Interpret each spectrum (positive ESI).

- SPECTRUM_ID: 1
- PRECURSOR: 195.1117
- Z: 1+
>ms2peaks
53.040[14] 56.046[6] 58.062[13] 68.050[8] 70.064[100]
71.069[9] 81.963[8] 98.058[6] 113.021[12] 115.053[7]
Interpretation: [M+H]+ of C10H14N2O2; a weak lead is O=C1C2CCCN2C(=O)C2CCCN12 or something close to it. This scan alone may not settle the call. Estimated probability 0.57. Observed at 0.9 min.
Annotated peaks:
  m/z 68.050 C4H6N+
  m/z 70.064 C4H8N+
  m/z 98.058 C5H8NO+ (C5H7NO lost)
  m/z 115.053 C9H7+ (CH8N2O2 lost)
Structure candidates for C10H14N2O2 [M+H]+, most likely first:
  O=C1C2CCCN2C(=O)C2CCCN12 0.57
  C=CCC1NC(=O)C2CCCN2C1=O 0.04
  something else 0.39

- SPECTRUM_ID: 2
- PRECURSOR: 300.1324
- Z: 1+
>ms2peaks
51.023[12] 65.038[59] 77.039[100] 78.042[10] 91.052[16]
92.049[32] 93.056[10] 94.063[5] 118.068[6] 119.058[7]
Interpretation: C16H18N3O3+; most likely C16H17N3O3 as [M+H]+. No structure assigned. Estimated probability 0.75. Observed at 0.9 min.
Annotated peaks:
  m/z 51.023 C4H3+
  m/z 65.038 C5H5+
  m/z 77.039 C6H5+
  m/z 92.049 C6H6N+
  m/z 93.056 C3H9O3+

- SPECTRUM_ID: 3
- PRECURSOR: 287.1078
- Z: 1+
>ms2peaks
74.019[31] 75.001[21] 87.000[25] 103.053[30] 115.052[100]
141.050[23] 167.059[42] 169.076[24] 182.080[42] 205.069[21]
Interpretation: Neutral losses: C6H10O4 to 141.050. Observed at 0.9 min.

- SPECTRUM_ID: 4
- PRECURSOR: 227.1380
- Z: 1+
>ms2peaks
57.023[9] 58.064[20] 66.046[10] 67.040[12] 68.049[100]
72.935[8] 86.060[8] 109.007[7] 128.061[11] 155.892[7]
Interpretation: C11H19N2O3+; most likely C11H18N2O3 as [M+H]+. No structure assigned. Estimated probability 0.88. Observed at 0.9 min.
Annotated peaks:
  m/z 58.064 C3H8N+
  m/z 68.049 C4H6N+
  m/z 86.060 C4H8NO+
Structure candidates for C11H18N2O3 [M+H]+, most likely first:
  CC(C)CC1NC(=O)C2C(O)CCN2C1=O 0.10
  cyclo(L-Leu-L-4-Hyp), CC(C)CC1NC(=O)C2CC(O)CN2C1=O 0.09
  CCC(C)C1NC(=O)C2C(O)CCN2C1=O 0.06
  CCC(C)C1NC(=O)C2CC(O)CN2C1=O 0.04
  something else 0.71

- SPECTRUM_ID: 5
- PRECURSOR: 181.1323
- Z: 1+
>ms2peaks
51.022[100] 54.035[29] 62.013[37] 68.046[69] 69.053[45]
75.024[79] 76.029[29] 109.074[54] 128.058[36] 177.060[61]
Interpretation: C10H17N2O+; most likely C10H16N2O as [M+H]+. No structure assigned. This scan alone may not settle the call. Estimated probability 0.85. Observed at 1.0 min.
Annotated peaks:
  m/z 51.022 C4H3+
  m/z 54.035 C3H4N+
  m/z 109.074 C6H9N2+ (C4H8O lost)

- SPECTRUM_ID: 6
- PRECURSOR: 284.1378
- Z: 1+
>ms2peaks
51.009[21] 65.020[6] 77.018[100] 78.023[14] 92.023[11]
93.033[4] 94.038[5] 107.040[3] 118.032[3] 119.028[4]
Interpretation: Composition C16H18N3O2+; not identified further. This scan alone may not settle the call. Much of the strong signal is not assigned to this ion. Observed at 1.0 min.

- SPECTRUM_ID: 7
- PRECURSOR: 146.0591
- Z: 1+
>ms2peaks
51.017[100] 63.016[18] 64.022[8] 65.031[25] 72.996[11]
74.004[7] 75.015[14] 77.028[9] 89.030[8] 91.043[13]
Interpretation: Composition C9H8NO+; not identified further. Much of the strong signal is not assigned to this ion. Observed at 1.0 min.

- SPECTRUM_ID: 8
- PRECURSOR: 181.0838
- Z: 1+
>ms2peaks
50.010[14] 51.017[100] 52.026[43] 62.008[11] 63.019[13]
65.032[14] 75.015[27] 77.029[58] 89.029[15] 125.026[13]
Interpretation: Best ion formula, uncertain: C10H13O3+. Much of the strong signal is not assigned to this ion. Observed at 1.1 min.

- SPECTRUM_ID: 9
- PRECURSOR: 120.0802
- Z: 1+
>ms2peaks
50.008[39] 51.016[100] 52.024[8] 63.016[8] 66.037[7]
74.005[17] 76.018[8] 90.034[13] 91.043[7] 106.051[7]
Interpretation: Best ion formula, uncertain: C8H10N+. Much of the strong signal is not assigned to this ion. Observed at 1.1 min.

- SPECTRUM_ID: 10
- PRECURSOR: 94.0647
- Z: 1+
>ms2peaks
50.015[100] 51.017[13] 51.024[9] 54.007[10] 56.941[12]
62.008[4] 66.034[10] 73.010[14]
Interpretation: Tentatively Aniline, Nc1ccccc1 (C6H7N, [M+H]+). Estimated probability 0.66. Observed at 1.1 min.
Annotated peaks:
  m/z 51.024 C4H3+ (C2H5N lost)
  m/z 66.034 C4H4N+ (C2H4 lost)
Structure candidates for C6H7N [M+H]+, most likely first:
  Aniline, Nc1ccccc1 0.66
  2-Methylpyridine, Cc1ccccn1 0.11
  something else 0.23

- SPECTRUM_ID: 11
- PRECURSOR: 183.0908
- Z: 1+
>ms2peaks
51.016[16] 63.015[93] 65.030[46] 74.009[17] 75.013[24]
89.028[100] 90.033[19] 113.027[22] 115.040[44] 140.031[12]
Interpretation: Best ion formula, uncertain: C12H11N2+. This scan alone may not settle the call. Much of the strong signal is not assigned to this ion. Observed at 1.1 min.

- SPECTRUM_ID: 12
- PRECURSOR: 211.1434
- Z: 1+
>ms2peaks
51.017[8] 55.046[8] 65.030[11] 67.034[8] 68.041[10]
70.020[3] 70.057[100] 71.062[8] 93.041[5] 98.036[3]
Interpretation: Best ion formula, uncertain: C11H19N2O2+. This scan alone may not settle the call. Much of the strong signal is not assigned to this ion. Observed at 1.1 min.

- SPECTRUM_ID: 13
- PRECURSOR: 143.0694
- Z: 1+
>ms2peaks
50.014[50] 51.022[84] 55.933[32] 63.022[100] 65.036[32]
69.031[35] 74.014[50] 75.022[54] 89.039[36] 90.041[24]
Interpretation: Best ion formula, uncertain: C7H11O3+. This scan alone may not settle the call. Estimated probability 0.72. Observed at 1.2 min.
Annotated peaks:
  m/z 51.022 C4H3+ (C3H8O3 lost)
  m/z 63.022 C5H3+ (C2H8O3 lost)
  m/z 89.039 C7H5+ (3 H2O lost)
Structure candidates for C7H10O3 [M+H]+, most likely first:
  2,4,9-trioxatricyclo[3.3.1.13,7]decane, C1C2CC3OC1OC(C2)O3 0.10
  methyl 5-methoxypenta-2,4-dienoate, COC=CC=CC(=O)OC 0.03
  2,2,5-trimethyl-1,3-dioxin-4-one, CC1=COC(C)(C)OC1=O 0.03
  something else 0.84

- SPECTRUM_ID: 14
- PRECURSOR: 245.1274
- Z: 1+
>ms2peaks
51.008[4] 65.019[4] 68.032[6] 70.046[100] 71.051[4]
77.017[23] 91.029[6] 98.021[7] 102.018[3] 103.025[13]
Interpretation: Best ion formula, uncertain: C14H17N2O2+. This scan alone may not settle the call. Much of the strong signal is not assigned to this ion. Observed at 1.2 min.

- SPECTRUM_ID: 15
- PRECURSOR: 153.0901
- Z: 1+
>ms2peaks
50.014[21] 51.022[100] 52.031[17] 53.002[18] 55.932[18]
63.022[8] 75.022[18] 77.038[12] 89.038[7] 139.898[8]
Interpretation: C9H13O2+; most likely C9H12O2 as [M+H]+. No structure assigned. Estimated probability 0.86. Observed at 1.2 min.
Annotated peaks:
  m/z 51.022 C4H3+
  m/z 53.002 C3HO+
  m/z 63.022 C5H3+ (C4H10O2 lost)
  m/z 77.038 C6H5+ (C3H8O2 lost)
  m/z 89.038 C7H5+ (C2H8O2 lost)

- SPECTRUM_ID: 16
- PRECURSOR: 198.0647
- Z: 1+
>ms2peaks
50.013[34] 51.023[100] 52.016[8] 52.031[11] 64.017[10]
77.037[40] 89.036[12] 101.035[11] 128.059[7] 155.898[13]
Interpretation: Best ion formula, uncertain: C11H8N3O+. Possibly formed in the source. Estimated probability 0.80. Observed at 1.3 min.
Annotated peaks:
  m/z 51.023 C4H3+
  m/z 64.017 C4H2N+

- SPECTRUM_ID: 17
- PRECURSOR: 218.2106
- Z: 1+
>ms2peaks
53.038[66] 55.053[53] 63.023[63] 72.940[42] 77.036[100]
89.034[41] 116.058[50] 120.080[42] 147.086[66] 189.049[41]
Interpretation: Best ion formula, uncertain: C12H28NO2+. This scan alone may not settle the call. Much of the strong signal is not assigned to this ion. Observed at 1.3 min.

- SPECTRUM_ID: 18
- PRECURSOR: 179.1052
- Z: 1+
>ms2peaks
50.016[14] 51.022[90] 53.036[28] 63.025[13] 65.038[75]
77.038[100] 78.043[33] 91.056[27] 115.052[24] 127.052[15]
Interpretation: C11H15O2+; most likely C11H14O2 as [M+H]+. No structure assigned. This scan alone may not settle the call. Estimated probability 0.89. Observed at 1.4 min.
Annotated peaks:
  m/z 51.022 C4H3+
  m/z 65.038 C5H5+
  m/z 77.038 C6H5+

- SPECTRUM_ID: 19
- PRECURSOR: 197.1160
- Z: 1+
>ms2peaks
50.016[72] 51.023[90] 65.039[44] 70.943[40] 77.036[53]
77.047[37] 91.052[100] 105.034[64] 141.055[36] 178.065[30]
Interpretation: Composition C11H17O3+; not identified further. This scan alone may not settle the call. Much of the strong signal is not assigned to this ion. Observed at 1.4 min.

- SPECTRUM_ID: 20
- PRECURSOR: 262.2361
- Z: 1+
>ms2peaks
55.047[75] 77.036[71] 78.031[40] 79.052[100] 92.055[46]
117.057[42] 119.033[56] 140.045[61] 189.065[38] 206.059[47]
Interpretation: Best ion formula, uncertain: C14H32NO3+. This scan alone may not settle the call. Much of the strong signal is not assigned to this ion. Observed at 1.4 min.

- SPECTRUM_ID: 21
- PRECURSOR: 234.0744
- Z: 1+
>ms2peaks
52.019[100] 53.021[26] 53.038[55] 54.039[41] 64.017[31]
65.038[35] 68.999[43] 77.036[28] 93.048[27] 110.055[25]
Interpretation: Low-mass fragments fit 52.019 C3H2N+. Observed at 1.4 min.

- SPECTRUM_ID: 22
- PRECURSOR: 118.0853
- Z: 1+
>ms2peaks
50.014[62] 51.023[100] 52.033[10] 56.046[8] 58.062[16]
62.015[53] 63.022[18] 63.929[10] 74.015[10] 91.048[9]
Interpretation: Best ion formula, uncertain: C5H12NO2+. Class: Carboxylic acids and derivatives. Estimated probability 0.67. Observed at 1.5 min.
Annotated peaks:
  m/z 51.023 C4H3+ (CH9NO2 lost)

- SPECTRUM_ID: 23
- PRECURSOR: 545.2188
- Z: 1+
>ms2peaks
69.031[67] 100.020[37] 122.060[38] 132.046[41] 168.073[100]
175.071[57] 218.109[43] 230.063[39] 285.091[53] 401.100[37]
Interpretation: Unassigned. Observed at 1.5 min.

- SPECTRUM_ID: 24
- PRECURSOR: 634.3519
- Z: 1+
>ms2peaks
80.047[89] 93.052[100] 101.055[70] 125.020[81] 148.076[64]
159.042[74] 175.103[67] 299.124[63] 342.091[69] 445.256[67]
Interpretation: Unassigned. Observed at 1.5 min.

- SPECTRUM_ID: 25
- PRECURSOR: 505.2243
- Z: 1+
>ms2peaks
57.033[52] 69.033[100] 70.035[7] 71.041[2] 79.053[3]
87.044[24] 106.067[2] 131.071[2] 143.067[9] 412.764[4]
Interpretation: Low-mass fragments fit 87.044 C4H7O2+, 57.033 C3H5O+. Observed at 1.5 min.

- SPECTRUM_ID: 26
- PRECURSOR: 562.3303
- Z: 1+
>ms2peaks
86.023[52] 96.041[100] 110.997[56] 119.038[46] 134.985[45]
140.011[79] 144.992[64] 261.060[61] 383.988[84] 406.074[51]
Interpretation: Low-mass fragments fit 86.023 C3H4NO2+. Observed at 1.6 min.

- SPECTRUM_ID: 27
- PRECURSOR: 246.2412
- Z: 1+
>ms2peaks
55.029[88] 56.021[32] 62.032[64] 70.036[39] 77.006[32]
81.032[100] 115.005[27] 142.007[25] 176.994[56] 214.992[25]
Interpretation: Composition C14H32NO2+; not identified further. This scan alone may not settle the call. Much of the strong signal is not assigned to this ion. Observed at 1.6 min.

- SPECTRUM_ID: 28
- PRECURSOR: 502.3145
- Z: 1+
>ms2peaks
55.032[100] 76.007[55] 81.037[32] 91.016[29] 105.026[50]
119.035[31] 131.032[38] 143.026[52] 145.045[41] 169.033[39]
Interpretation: Best ion formula, uncertain: C29H44NO6+. This scan alone may not settle the call. Much of the strong signal is not assigned to this ion. Observed at 1.6 min.

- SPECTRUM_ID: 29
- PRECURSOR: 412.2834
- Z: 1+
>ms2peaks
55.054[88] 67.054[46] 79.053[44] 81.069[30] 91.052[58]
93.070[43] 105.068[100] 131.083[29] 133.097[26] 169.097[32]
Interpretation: Best ion formula, uncertain: C26H38NO3+. This ion alone may not settle the call. Estimated probability 0.65. Observed at 1.7 min.
Annotated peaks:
  m/z 55.054 C4H7+
  m/z 67.054 C5H7+
  m/z 79.053 C6H7+
  m/z 81.069 C6H9+
  m/z 91.052 C7H7+
  m/z 93.070 C7H9+

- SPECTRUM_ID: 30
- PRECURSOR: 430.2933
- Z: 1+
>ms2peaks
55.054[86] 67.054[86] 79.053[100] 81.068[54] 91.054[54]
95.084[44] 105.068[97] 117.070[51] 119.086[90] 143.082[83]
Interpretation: Best ion formula, uncertain: C26H40NO4+. Estimated probability 0.79. Observed at 1.7 min.
Annotated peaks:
  m/z 55.054 C4H7+
  m/z 67.054 C5H7+
  m/z 79.053 C6H7+
  m/z 81.068 C6H9+
  m/z 91.054 C7H7+
  m/z 95.084 C7H11+
  m/z 105.068 C8H9+
  m/z 117.070 C9H9+
  m/z 119.086 C9H11+

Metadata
Sample origin: Antarctic bacteria
Mass spectrometer: Agilent QTOF
Medium: CGA
Title: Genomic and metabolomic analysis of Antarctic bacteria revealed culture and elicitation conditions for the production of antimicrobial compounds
